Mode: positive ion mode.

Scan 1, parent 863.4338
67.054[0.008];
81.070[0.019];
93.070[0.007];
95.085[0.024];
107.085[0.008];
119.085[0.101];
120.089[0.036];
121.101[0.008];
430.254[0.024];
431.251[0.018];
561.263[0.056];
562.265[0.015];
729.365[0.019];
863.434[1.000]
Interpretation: Fragments with one fitting formula: 121.101 C9H13+, 119.085 C9H11+, 107.085 C8H11+, 95.085 C7H11+, 93.070 C7H9+, 81.070 C6H9+, 67.054 C5H7+. RT 627 s.

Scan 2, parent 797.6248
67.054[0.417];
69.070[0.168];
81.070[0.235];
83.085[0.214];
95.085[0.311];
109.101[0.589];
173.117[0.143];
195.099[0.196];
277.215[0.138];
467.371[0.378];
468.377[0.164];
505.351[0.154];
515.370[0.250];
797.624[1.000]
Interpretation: Ion formula probably C48H86NaO7+. Likely class: Glycerolipids. Confidence 0.61. RT 628 s.
Fragment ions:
  67.054 C5H7+
  69.070 C5H9+
  81.070 C6H9+
  83.085 C6H11+
  95.085 C7H11+
  109.101 C8H13+
  173.117 C9H17O3+
  195.099 C9H16NaO3+
  277.215 C18H29O2+
  797.624 precursor

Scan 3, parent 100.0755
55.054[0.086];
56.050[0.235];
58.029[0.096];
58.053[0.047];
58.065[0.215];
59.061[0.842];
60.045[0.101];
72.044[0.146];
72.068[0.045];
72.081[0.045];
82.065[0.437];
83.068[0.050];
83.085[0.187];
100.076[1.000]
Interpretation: Ion formula C5H10NO+; adduct and structure open. Confidence 0.99. RT 639 s.
Fragment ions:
  55.054 C4H7+
  56.050 C3H6N+
  58.029 C2H4NO+
  58.065 C3H8N+
  60.045 C2H6NO+
  72.044 C3H6NO+
  72.081 C4H10N+
  82.065 C5H8N+
  100.076 precursor

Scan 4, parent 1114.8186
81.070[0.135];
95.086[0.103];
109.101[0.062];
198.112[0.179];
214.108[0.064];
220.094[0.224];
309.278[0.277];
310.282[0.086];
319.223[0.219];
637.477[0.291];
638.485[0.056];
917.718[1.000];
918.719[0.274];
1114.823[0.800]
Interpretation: Fragments with one fitting formula: 109.101 C8H13+, 95.086 C7H11+, 81.070 C6H9+. RT 652 s.

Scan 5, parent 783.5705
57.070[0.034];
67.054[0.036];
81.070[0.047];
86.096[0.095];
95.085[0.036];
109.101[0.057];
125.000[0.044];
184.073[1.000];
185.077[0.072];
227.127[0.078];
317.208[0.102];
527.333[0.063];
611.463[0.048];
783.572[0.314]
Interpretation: Fragments with one fitting formula: 109.101 C8H13+, 86.096 C5H12N+. RT 661 s.

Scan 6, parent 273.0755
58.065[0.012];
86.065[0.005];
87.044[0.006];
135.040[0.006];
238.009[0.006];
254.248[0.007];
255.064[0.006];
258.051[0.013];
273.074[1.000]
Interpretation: Ion C15H13O5+, likely [M+H]+ of C15H12O5; structure open. RT 699 s.

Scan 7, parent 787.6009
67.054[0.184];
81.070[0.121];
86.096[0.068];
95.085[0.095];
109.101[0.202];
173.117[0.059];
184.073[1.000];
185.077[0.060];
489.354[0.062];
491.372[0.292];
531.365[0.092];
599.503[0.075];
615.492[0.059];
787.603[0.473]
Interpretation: Fragments with one fitting formula: 173.117 C9H17O3+, 109.101 C8H13+, 95.085 C7H11+, 86.096 C5H12N+, 81.070 C6H9+, 67.054 C5H7+. RT 713 s.

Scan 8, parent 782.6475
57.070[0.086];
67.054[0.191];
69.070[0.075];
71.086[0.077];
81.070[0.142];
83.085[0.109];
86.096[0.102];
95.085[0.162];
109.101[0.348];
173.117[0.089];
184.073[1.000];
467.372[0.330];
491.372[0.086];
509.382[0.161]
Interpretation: Fragments with one fitting formula: 173.117 C9H17O3+, 109.101 C8H13+, 95.085 C7H11+, 86.096 C5H12N+, 83.085 C6H11+, 81.070 C6H9+, 71.086 C5H11+, 69.070 C5H9+, 67.054 C5H7+, 57.070 C4H9+. RT 714 s.

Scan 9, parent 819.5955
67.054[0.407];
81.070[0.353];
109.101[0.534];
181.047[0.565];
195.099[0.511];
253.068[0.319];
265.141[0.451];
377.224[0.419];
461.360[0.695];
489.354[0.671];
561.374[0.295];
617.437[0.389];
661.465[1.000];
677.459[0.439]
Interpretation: Ion formula probably C46H84NaO10+. Another ion of the same compound would help confirm this. Confidence 0.71. RT 716 s.
Fragment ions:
  67.054 C5H7+
  81.070 C6H9+
  109.101 C8H13+
  181.047 C7H10NaO4+
  195.099 C9H16NaO3+
  253.068 C10H14NaO6+
  265.141 C13H22NaO4+
  461.360 C27H50NaO4+
  489.354 C28H50NaO5+
  561.374 C31H54NaO7+
  617.437 C35H62NaO7+
  661.465 C37H66NaO8+
  677.459 C37H66NaO9+

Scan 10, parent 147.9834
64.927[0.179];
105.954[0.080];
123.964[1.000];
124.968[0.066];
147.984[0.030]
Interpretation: Reads as inorganic or metal-containing ion. Confidence 0.80. RT 737 s.

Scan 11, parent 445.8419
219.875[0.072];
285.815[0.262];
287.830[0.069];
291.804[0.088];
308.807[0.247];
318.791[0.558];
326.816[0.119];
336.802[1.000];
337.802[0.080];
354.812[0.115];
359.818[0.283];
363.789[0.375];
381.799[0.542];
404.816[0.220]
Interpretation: Reads as inorganic or metal-containing ion. Confidence 0.80. RT 745 s.

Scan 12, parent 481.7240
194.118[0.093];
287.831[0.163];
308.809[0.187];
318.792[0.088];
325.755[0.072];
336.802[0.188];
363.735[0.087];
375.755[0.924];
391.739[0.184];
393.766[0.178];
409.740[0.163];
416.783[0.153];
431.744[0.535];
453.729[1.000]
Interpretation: Reads as inorganic or metal-containing ion. Confidence 0.80. RT 746 s.

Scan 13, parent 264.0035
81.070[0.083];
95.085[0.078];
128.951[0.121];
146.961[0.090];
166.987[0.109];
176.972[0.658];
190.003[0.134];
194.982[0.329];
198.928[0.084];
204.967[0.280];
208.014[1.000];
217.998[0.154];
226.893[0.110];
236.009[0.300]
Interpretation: Reads as inorganic or metal-containing ion. Confidence 0.80. RT 748 s.

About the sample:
Mass spectrometer: Q Exactive
Study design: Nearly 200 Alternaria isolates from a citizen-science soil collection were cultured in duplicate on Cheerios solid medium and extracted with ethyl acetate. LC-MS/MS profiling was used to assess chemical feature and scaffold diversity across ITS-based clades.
Extract: ethyl acetate
Time: 3 weeks
Method: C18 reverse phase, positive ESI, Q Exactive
Material: fungal culture extract
Run type: medium control
Title: Chemical and Genetic Fungal Diversity
MassIVE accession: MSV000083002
